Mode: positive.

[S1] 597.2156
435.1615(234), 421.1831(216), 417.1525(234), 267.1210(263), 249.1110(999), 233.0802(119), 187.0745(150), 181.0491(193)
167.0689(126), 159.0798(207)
Likely formula C28H36O14 ([M+H]+, ion C28H37O14+). This scan alone may not settle the call. Elutes at 2.8 min.
Peaks: 435.1615 C22H27O9+ loss of C6H10O5 | 421.1831 C22H29O8+ loss of C6H8O6 | 417.1525 C22H25O8+ loss of C6H12O6 | 267.1210 C14H19O5+ | 249.1110 C14H17O4+ | 233.0802 C13H13O4+ | 187.0745 C12H11O2+ | 181.0491 C9H9O4+ | 167.0689 C9H11O3+ | 159.0798 C11H11O+

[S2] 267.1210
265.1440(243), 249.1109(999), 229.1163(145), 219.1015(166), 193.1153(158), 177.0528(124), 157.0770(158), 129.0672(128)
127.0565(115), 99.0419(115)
Best ion formula, uncertain: C14H19O5+. This scan alone may not settle the call. Elutes at 2.9 min.
Peaks: 249.1109 C14H17O4+ loss of H2O | 219.1015 C13H15O3+ loss of CH4O2 | 177.0528 C10H9O3+ loss of C4H10O2 | 99.0419 C5H7O2+ loss of C9H12O3

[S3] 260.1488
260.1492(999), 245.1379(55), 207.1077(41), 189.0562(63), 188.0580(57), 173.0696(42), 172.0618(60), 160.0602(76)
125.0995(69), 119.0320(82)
Best ion formula, uncertain: C13H18N5O+. This scan alone may not settle the call. Elutes at 2.9 min.

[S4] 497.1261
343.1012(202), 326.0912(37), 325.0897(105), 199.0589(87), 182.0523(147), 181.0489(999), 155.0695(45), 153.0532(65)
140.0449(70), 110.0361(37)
Likely formula C22H24O13 ([M+H]+, ion C22H25O13+). Class: Tannins. Elutes at 2.9 min.
Peaks: 343.1012 C15H19O9+ loss of C7H6O4 | 325.0897 C15H17O8+ loss of C7H8O5 | 199.0589 C9H11O5+ | 181.0489 C9H9O4+ | 155.0695 C8H11O3+ | 153.0532 C8H9O3+
Candidates for C22H24O13 [M+H]+, with the chance of each: COc1cc(C(=O)OCC2OC(Oc3ccc(O)c(C(=O)O)c3)C(O)C(O)C2O)cc(OC)c1O: 24% | other: 76%

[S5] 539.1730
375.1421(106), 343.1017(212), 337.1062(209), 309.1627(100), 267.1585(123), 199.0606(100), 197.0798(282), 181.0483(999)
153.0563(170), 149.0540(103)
Best ion formula, uncertain: C25H31O13+. This scan alone may not settle the call. Elutes at 2.9 min.
Peaks: 375.1421 C20H23O7+ loss of C5H8O6 | 343.1017 C15H19O9+ loss of C10H12O4 | 267.1585 C15H23O4+ | 199.0606 C9H11O5+ | 197.0798 C10H13O4+ | 181.0483 C9H9O4+

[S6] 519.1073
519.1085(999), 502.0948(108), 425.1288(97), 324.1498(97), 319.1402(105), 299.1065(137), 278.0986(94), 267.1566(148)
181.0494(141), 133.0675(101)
The ion is C22H24NaO13+. Another ion of the same compound would help confirm this. Elutes at 2.9 min.

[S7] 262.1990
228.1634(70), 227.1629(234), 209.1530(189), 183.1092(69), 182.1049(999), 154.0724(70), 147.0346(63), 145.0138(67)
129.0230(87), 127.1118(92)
Best ion formula, uncertain: C13H28NO4+. This scan alone may not settle the call. Some main peaks are unassigned, so the spectrum may be mixed. Elutes at 2.9 min.

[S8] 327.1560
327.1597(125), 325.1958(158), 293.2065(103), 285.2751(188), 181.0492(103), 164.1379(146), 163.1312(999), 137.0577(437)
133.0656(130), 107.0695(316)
Best ion formula, uncertain: C20H23O4+. This scan alone may not settle the call. Some main peaks are unassigned, so the spectrum may be mixed. Elutes at 2.9 min.

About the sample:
Species: Homo sapiens
Acquired on: maXis
Study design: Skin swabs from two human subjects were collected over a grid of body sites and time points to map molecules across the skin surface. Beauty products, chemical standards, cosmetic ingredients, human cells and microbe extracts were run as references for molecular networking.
Material: skin swab
Dataset: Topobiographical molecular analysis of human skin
